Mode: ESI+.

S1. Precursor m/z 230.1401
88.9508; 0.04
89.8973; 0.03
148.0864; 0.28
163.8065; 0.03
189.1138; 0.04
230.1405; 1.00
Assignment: Best ion formula, uncertain: C12H16N5+. tR 343 s.
Peak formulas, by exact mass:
  m/z 230.1405 C12H16N5+ (precursor)
  m/z 189.1138 C10H13N4+ (C2H3N lost)
  m/z 148.0864 C8H10N3+ (C4H6N2 lost)

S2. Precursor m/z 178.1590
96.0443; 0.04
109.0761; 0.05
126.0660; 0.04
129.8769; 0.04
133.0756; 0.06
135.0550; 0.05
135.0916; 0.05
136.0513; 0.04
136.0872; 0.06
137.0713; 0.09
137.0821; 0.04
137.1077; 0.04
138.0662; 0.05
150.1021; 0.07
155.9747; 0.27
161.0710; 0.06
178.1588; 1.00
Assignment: Ion formula C12H20N+; adduct and structure open. This scan alone may not settle the call. tR 343 s.

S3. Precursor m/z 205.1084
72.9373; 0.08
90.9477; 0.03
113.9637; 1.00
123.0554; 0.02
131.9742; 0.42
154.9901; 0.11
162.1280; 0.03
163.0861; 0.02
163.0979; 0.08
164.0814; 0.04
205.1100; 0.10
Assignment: Best ion formula, uncertain: C10H13N4O+. Another ion of the same compound would help confirm this. Some main peaks are unassigned, so the spectrum may be mixed. tR 345 s.

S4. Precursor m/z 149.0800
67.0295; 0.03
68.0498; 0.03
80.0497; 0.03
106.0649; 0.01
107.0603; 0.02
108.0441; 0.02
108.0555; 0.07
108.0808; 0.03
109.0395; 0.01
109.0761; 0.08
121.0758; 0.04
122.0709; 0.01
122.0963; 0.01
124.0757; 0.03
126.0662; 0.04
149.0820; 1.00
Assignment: No confident match or formula. tR 345 s.

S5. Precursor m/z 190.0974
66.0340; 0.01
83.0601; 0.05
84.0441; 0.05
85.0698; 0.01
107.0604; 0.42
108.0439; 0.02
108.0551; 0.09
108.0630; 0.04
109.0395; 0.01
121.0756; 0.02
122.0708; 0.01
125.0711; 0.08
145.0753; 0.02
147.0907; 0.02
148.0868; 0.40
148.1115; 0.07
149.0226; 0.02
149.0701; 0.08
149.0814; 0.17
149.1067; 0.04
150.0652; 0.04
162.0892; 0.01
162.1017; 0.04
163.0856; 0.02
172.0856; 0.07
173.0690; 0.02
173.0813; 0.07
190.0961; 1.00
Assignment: C10H12N3O+; most likely C10H11N3O as [M+H]+. No structure assigned. tR 346 s.
Peak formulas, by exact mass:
  m/z 190.0961 C10H12N3O+ (precursor)
  m/z 163.0856 C9H11N2O+ (HCN lost)
  m/z 162.1017 C9H12N3+ (CO lost)
  m/z 150.0652 C7H8N3O+ (C3H4 lost)
  m/z 149.0701 C8H9N2O+ (C2H3N lost)
  m/z 148.0868 C8H10N3+ (C2H2O lost)
  m/z 147.0907 C9H11N2+ (HNCO lost)
  m/z 125.0711 C6H9N2O+ (C4H3N lost)
  m/z 121.0756 C7H9N2+ (C3H3NO lost)
  m/z 108.0551 C5H6N3+ (C5H6O lost)
  m/z 108.0439 C6H6NO+ (C4H6N2 lost)
  m/z 107.0604 C6H7N2+ (C4H5NO lost)
  m/z 84.0441 C4H6NO+
  m/z 83.0601 C4H7N2+
Possible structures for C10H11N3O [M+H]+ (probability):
  Cc1cc(C)n2c(=O)cc(C)nc2n1 (in silico) (0.10)
  something else (0.90)

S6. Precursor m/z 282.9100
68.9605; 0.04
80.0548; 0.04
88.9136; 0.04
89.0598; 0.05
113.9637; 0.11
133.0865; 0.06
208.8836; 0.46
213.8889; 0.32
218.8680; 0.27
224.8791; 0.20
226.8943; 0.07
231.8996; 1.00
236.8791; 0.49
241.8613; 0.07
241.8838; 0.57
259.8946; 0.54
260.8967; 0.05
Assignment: Reads as inorganic or metal-containing ion. tR 346 s.

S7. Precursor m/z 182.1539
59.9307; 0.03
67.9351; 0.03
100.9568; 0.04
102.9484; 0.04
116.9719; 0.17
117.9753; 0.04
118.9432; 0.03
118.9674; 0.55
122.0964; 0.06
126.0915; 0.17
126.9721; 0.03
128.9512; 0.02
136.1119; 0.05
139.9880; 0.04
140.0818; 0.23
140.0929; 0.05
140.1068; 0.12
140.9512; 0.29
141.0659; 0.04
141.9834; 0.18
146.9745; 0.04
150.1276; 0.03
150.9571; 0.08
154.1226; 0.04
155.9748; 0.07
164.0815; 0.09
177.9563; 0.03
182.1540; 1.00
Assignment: Best ion formula, uncertain: C11H20NO+. This scan alone may not settle the call. Some main peaks are unassigned, so the spectrum may be mixed. tR 346 s.

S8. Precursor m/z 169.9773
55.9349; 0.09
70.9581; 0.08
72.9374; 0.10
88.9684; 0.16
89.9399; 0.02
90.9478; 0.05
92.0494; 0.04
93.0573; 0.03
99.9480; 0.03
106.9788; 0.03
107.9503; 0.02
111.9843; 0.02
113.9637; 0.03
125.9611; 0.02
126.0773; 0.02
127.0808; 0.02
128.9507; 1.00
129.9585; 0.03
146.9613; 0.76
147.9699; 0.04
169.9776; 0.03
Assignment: Reads as inorganic or metal-containing ion. tR 349 s.

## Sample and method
MS platform: Q Exactive
Study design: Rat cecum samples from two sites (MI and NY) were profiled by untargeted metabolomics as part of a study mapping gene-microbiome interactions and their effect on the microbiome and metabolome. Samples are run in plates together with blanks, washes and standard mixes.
Run type: blank
Method: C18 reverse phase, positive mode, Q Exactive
Data set: CMI - SEED - Cecum Metabolomics
